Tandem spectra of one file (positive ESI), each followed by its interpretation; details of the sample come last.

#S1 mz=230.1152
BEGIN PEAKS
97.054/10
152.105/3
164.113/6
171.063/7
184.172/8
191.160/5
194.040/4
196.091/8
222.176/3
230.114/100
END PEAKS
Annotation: Ion formula C12H17NNaO2+; adduct and structure open. This ion alone may not settle the call. Eluted at 173 s.

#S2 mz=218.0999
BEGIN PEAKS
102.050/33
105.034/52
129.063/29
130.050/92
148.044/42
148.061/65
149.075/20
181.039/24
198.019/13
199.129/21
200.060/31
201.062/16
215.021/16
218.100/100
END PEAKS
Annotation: Best ion formula, uncertain: C9H16NO5+. A better scan would help confirm this. Eluted at 62 s.

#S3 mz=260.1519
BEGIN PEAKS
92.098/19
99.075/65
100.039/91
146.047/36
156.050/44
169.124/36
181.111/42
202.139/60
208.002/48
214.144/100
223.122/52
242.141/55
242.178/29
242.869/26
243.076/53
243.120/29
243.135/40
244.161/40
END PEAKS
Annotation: Mass differences fit H2O to 242.141. By mass alone: 169.124 C10H17O2+. Formula: undetermined. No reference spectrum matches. Eluted at 140 s.

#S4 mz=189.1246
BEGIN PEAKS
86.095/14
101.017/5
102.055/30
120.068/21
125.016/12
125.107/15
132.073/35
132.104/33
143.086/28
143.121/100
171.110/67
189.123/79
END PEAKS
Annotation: [M+H]+ of C8H16N2O3; a weak lead is Gly-Leu, CC(C)CC(NC(=O)CN)C(=O)O or something close to it. Eluted at 50 s.

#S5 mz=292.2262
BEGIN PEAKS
93.864/1
105.037/1
105.049/1
113.124/1
176.136/2
232.173/2
246.216/3
247.216/1
261.111/1
273.194/1
274.216/14 (C18H28NO+ (loss of H2O))
275.173/1
275.222/4
277.206/1
285.051/1
290.151/1
290.212/2
292.228/100 (C18H30NO2+ precursor)
END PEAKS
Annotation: Likely formula C18H29NO2 ([M+H]+, ion C18H30NO2+). Eluted at 225 s.

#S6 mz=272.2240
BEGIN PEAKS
88.041/8
108.053/4
144.102/10 (C7H14NO2+)
145.101/4 (C11H13+)
163.014/5
168.139/4 (C10H18NO+)
173.084/4
177.108/4
204.100/4
210.107/4
226.216/96 (C14H28NO+ (loss of CH2O2))
227.215/17
247.753/4
272.222/100 (C15H30NO3+ precursor)
END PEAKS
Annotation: Likely formula C15H29NO3 ([M+H]+, ion C15H30NO3+). A better scan would help confirm this. Eluted at 233 s.

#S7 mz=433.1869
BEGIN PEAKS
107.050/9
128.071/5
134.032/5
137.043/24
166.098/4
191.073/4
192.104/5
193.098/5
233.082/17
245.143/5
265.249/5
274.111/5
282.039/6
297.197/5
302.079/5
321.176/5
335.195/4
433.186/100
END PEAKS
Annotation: Candidate ion formulas, none certain: C22H30N2O5P+ (score 0.13, explains 91%). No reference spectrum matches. Eluted at 207 s.

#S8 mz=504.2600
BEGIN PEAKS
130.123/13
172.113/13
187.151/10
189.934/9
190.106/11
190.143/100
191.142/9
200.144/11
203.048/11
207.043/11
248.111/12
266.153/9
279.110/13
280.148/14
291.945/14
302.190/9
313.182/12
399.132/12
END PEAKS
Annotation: Candidate ion formulas, none certain: C27H38NO8+ (score 0.09, explains 82%). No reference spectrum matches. Eluted at 123 s.

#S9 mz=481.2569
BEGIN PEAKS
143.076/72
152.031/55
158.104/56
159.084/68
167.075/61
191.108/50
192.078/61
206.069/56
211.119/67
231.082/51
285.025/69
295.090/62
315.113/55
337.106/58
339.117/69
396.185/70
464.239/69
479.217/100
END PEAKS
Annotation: Best ion formula, uncertain: C20H42NaO11+. This ion alone may not settle the call. Some main peaks are unassigned, so the spectrum may be mixed. Eluted at 163 s.

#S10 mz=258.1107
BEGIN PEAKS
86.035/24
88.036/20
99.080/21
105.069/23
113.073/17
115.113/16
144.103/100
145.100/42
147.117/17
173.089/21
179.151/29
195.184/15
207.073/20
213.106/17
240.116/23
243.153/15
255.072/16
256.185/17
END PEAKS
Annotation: Candidate ion formulas, none certain: C15H16NO3+ (score 0.57, explains 41%). If right, neutral C15H15NO3, [M+H]+. If C15H16NO3+: fragment formulas: 145.100 C11H13+, 105.069 C8H9+, 99.080 C6H11O+. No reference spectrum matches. Eluted at 207 s.

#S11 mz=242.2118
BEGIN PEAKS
111.043/3 (C6H7O2+)
112.084/4
172.109/4
182.198/3
198.184/4 (C12H24NO+ (loss of C2H4O))
200.200/79 (C12H26NO+ (loss of C2H2O))
201.189/7
224.100/4
233.089/3
242.211/100 (C14H28NO2+ precursor)
END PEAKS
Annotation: Best ion formula, uncertain: C14H28NO2+. Eluted at 211 s.

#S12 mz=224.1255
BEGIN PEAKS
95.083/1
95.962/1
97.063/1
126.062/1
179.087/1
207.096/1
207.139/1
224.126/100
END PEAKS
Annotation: Best ion formula, uncertain: C12H18NO3+. A better scan would help confirm this. Eluted at 194 s.

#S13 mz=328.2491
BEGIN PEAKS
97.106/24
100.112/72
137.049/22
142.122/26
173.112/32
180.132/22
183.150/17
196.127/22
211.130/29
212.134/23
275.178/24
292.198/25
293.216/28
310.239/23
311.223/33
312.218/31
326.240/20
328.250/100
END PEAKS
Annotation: Best ion formula, uncertain: C18H34NO4+. A better scan would help confirm this. Eluted at 231 s.

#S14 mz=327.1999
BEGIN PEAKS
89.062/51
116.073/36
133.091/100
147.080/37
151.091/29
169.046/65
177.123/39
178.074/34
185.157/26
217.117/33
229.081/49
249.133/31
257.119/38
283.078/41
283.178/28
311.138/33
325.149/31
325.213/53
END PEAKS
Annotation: Best ion formula, uncertain: C14H31O8+. Some main peaks are unassigned, so the spectrum may be mixed. Eluted at 134 s.

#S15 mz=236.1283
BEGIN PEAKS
105.068/6
120.080/31 (C8H10N+)
121.084/6
166.088/100 (C9H12NO2+ (loss of C4H6O))
167.088/7
190.123/14 (C12H16NO+ (loss of CH2O2))
218.116/6 (C13H16NO2+ (loss of H2O))
236.130/29 (C13H18NO3+ precursor)
END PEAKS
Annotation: Best ion formula, uncertain: C13H18NO3+. Class: Carboxylic acids and derivatives. Eluted at 207 s.
Candidates for C13H17NO3 [M+H]+, with the chance of each: 2-(2-methylpropanoylamino)-3-phenylpropanoic acid, CC(C)C(=O)NC(Cc1ccccc1)C(=O)O: 29%; Phe-C4:0, CCCC(=O)NC(Cc1ccccc1)C(=O)O: 16%; something else: 55%

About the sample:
Source: Homo sapiens
MS platform: maXis
Preparation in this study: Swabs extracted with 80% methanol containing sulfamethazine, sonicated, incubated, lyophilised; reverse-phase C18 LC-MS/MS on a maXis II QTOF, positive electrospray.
Treatment: decomposition of donor body outdoors
Extract: 80% methanol
Material: skin swab
Method: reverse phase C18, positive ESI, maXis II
Clinical group: deceased
Study: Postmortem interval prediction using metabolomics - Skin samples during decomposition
